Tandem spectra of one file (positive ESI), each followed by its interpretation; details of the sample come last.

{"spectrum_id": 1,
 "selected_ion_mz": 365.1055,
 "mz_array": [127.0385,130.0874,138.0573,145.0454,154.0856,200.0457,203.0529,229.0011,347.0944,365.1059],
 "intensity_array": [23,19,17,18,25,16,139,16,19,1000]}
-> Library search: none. Formula: undetermined. Precursor loses H2O to 347.0944, C6H10O5 to 203.0529. Fragments with one fitting formula: 127.0385 C6H7O3+. Retention time: 16 s.

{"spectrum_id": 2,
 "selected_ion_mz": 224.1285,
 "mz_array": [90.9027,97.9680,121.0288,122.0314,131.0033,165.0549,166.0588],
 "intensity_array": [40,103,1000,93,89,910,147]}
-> Ion C12H18NO3+, likely [M]+ of C12H18NO3; structure open. (p = 0.76). Retention time: 48 s.
Structure candidates for C12H18NO3 [M]+, most likely first: 4-Hydroxybenzoylcholine, C[N+](C)(C)CCOC(=O)c1ccc(O)cc1 0.30; other 0.70
Assigned peaks: 121.0288 C7H5O2+; 165.0549 C9H9O3+ (loss of C3H9N)

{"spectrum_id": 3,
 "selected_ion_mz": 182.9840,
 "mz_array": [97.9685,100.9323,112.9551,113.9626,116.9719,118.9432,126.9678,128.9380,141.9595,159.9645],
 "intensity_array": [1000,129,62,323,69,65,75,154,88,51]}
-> Likely inorganic or metal-containing ion. (p = 0.80). Retention time: 60 s.

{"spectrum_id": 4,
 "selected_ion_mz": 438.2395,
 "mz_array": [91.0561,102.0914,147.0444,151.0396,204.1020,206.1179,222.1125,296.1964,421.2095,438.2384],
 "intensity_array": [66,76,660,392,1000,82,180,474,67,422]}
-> [M+H]+ of C25H31N3O4; best candidate, uncertain: Dicoumaroyl Spermidine, O=C(C=Cc1ccc(O)cc1)NCCCCNCCCNC(=O)C=Cc1ccc(O)cc1. (p = 0.60). Retention time: 153 s.
Structure candidates for C25H31N3O4 [M+H]+, most likely first: Dicoumaroyl Spermidine, O=C(C=Cc1ccc(O)cc1)NCCCCNCCCNC(=O)C=Cc1ccc(O)cc1 0.60; other 0.40
Assigned peaks: 102.0914 C5H12NO+; 147.0444 C9H7O2+; 151.0396 C8H7O3+; 204.1020 C12H14NO2+; 206.1179 C12H16NO2+; 222.1125 C12H16NO3+; 296.1964 C15H26N3O3+; 438.2384 C25H32N3O4+ precursor

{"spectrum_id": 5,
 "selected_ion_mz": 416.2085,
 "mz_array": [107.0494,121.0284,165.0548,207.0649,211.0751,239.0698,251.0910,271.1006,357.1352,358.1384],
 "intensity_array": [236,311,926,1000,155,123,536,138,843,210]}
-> Tentative composition C23H30NO6+. (p = 0.55). Retention time: 163 s.
Assigned peaks: 107.0494 C7H7O+; 121.0284 C7H5O2+; 165.0548 C9H9O3+; 207.0649 C11H11O4+; 211.0751 C14H11O2+; 239.0698 C15H11O3+; 251.0910 C13H15O5+

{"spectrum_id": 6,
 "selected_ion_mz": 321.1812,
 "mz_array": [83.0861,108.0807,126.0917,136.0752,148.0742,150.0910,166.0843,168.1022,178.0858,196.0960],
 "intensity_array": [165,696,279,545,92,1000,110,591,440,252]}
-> Ion C17H25N2O4+, likely [M+H]+ of C17H24N2O4; structure open. A better scan would help confirm this. (p = 0.85). Retention time: 172 s.
Assigned peaks: 83.0861 C6H11+; 108.0807 C7H10N+; 126.0917 C7H12NO+; 136.0752 C8H10NO+; 150.0910 C9H12NO+; 168.1022 C9H14NO2+; 178.0858 C10H12NO2+; 196.0960 C10H14NO3+

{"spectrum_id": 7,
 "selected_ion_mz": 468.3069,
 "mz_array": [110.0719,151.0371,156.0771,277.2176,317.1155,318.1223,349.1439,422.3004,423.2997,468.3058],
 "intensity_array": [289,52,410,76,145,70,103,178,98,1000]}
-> Ion C24H42N3O6+, likely [M+H]+ of C24H41N3O6; structure open. Likely class: Carboxylic acids and derivatives. (p = 0.77). Retention time: 172 s.
Assigned peaks: 110.0719 C5H8N3+; 151.0371 C6H5N3O2+•; 156.0771 C6H10N3O2+; 422.3004 C23H40N3O4+ (loss of CH2O2); 468.3058 C24H42N3O6+ precursor

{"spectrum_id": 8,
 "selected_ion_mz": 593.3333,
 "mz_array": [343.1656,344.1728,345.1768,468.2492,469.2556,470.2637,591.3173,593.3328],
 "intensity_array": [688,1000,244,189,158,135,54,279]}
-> Ion C33H45N4O6+, likely [M+H]+ of C33H44N4O6; structure open. Likely class: Tetrapyrroles and derivatives. (p = 0.88). Retention time: 173 s.
Structure candidates for C33H44N4O6 [M+H]+, most likely first: CCC1=C(C)C(=O)NC1CC1=NC(=Cc2[nH]c(CC3NC(=O)C(CC)C3C)c(C)c2CCC(=O)O)C(CCC(=O)O)=C1C (in silico) 0.12; CCC=C(C)C(Cc1[nH]c(C=C2N=C(CC3NC(=O)C(C)=C3CC)C(C)=C2CCC(=O)O)c(CCC(=O)O)c1C)NC=O 0.04; other 0.84
Assigned peaks: 343.1656 C19H23N2O4+; 344.1728 C19H24N2O4+•; 468.2492 C26H34N3O5+; 469.2556 C26H35N3O5+•; 470.2637 C26H36N3O5+; 593.3328 C33H45N4O6+ precursor
